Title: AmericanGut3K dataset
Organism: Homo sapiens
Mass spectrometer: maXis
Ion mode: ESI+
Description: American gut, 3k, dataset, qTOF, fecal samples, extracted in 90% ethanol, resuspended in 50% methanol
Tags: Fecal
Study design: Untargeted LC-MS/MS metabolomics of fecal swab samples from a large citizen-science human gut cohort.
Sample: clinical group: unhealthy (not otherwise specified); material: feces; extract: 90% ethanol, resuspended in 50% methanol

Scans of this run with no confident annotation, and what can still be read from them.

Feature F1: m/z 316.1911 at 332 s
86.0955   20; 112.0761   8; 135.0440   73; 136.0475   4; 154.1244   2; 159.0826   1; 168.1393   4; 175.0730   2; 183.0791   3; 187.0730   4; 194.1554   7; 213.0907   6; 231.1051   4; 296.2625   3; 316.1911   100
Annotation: [M+H]+ of C19H25NO3; a weak lead is piperettine, O=C(CCCCC=Cc1ccc2c(c1)OCO2)N1CCCCC1 or something close to it. This scan alone may not settle the call. Confidence 0.54.
Chance of each structure for C19H25NO3 [M+H]+: piperettine, O=C(CCCCC=Cc1ccc2c(c1)OCO2)N1CCCCC1 31% | other 69%
Peaks: 86.0955 C5H12N+ | 112.0761 C6H10NO+ | 135.0440 C8H7O2+ (loss of C11H19NO) | 213.0907 C14H13O2+ (loss of C5H13NO) | 316.1911 C19H26NO3+ precursor

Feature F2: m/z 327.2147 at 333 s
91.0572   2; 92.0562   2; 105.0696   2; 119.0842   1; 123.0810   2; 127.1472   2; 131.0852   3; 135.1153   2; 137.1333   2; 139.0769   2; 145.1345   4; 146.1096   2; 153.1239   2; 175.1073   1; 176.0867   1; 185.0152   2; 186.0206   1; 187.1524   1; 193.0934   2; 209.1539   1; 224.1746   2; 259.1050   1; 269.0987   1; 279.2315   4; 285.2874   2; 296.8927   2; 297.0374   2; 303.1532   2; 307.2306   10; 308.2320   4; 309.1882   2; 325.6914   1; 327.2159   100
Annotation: Composition C16H32NaO5+; not identified further. Another ion of the same compound would help confirm this.

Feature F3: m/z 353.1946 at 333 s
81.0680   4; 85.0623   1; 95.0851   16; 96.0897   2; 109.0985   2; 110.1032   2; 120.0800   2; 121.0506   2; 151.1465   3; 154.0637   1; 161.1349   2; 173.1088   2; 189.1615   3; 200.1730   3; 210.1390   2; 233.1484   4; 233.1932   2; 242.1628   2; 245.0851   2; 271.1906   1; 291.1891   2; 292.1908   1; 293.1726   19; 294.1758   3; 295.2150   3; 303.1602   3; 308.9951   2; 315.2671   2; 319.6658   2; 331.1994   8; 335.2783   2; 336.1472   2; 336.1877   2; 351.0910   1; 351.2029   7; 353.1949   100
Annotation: Composition C17H30NaO6+; not identified further. This scan alone may not settle the call.

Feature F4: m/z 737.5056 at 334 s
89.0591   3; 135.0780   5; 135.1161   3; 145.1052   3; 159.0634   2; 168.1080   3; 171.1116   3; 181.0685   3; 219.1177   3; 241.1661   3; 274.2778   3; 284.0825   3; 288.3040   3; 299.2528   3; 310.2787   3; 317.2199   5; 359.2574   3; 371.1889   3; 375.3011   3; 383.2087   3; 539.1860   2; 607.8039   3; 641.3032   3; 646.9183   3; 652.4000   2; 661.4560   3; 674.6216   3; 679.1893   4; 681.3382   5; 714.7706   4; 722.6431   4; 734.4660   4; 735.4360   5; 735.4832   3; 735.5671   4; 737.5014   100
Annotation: Ion formula probably C36H74NaO13+. Another ion of the same compound would help confirm this.

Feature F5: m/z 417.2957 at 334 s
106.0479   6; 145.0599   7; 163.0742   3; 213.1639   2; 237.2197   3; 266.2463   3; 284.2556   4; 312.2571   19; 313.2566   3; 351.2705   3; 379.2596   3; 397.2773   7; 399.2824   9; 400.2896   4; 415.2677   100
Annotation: Ion formula probably C21H41N2O6+. This scan alone may not settle the call. Some main peaks are unassigned, so the spectrum may be mixed.

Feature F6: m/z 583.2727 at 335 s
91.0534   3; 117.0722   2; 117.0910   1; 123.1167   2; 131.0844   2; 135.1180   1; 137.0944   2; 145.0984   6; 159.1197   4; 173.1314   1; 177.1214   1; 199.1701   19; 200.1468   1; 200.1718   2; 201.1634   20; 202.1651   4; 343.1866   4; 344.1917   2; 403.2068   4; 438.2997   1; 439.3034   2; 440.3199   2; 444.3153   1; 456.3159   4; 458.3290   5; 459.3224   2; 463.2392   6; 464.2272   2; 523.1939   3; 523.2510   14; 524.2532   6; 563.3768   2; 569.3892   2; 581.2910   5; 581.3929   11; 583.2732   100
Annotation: Ion formula probably C27H44NaO12+. This scan alone may not settle the call.

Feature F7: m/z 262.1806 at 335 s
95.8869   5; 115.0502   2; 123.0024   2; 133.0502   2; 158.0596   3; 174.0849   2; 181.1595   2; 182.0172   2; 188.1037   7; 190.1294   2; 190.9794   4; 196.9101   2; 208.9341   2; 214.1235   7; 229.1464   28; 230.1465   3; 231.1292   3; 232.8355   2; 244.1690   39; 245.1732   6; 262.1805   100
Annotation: C16H24NO2+; most likely C16H23NO2 as [M+H]+. No structure assigned. This scan alone may not settle the call. Confidence 0.75.
Peaks: 181.1595 C12H21O+ (loss of C4H3NO) | 214.1235 C14H16NO+ (loss of C2H8O) | 229.1464 C15H19NO+• | 244.1690 C16H22NO+ (loss of H2O) | 262.1805 C16H24NO2+ precursor

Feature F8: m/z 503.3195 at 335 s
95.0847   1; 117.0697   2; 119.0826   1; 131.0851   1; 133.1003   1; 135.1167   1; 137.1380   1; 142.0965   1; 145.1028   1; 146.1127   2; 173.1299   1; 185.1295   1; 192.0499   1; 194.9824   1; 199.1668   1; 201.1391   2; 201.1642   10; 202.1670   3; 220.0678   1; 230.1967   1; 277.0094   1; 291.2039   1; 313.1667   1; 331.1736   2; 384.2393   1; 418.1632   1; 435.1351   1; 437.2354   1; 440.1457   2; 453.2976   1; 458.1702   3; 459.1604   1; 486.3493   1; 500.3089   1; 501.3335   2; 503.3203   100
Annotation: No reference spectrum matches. Formula: undetermined. By mass alone: 135.1167 C10H15+, 131.0851 C10H11+, 117.0697 C9H9+.

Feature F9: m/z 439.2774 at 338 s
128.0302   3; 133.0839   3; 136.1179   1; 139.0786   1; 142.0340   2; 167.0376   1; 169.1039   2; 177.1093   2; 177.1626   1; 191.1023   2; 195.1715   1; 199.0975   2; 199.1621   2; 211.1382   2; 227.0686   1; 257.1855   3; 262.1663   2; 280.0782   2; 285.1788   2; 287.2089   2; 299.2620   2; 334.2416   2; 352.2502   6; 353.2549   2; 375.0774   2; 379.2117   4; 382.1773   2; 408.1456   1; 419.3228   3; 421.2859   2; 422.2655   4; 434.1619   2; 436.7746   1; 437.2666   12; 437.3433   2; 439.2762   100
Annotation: Composition C21H40N2NaO6+; not identified further. Another ion of the same compound would help confirm this.

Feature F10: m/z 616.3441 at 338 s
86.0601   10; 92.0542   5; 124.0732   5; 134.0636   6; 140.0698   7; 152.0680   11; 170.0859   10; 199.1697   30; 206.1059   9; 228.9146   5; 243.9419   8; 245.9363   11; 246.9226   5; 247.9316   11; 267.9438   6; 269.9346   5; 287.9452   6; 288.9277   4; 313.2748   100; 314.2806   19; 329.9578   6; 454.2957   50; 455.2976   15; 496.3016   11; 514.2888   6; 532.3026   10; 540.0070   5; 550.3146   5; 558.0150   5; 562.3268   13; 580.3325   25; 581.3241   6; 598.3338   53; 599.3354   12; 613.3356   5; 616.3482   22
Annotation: Ion formula probably C27H55NO12P+. This scan alone may not settle the call.

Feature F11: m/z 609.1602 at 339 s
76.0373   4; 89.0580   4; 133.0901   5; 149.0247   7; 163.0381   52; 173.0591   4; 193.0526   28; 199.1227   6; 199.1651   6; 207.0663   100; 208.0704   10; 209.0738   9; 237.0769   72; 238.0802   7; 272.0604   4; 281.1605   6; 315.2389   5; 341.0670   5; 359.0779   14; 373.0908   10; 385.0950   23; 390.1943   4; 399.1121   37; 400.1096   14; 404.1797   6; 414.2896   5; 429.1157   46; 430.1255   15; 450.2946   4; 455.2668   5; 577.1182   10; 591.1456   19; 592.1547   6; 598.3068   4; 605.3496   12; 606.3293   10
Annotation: Composition C31H29O13+; not identified further. This scan alone may not settle the call.

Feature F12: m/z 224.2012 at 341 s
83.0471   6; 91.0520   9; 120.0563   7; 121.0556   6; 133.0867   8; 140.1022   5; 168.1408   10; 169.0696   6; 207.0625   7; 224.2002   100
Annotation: Ion formula probably C14H26NO+.

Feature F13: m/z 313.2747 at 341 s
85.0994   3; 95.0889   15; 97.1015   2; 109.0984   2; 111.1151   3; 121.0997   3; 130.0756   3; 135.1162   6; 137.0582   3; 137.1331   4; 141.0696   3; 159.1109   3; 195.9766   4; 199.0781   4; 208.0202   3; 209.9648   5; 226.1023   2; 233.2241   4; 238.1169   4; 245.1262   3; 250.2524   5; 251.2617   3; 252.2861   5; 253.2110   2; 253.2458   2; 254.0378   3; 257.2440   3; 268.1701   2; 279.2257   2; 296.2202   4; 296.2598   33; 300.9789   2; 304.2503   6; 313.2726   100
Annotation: Ion formula probably C19H37O3+. This scan alone may not settle the call.

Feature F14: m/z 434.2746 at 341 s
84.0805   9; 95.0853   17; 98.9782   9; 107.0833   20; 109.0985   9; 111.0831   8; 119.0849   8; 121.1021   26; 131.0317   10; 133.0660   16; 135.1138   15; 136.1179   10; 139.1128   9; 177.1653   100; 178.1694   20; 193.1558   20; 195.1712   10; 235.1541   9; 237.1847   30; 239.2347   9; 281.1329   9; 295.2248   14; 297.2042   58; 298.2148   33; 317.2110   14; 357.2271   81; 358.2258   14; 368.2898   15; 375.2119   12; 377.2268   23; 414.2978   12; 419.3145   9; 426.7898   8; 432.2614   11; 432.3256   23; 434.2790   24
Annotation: Ion formula probably C21H40NO8+. This scan alone may not settle the call.

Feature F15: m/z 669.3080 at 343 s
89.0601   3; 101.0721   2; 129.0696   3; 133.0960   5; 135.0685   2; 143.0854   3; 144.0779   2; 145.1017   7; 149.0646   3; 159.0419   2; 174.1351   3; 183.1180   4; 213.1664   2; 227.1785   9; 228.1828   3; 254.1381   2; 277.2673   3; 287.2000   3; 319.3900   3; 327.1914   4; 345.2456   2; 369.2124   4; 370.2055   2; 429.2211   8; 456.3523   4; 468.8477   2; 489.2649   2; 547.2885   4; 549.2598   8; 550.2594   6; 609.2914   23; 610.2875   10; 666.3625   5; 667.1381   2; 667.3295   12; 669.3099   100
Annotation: Ion formula probably C31H50NaO14+. This scan alone may not settle the call.
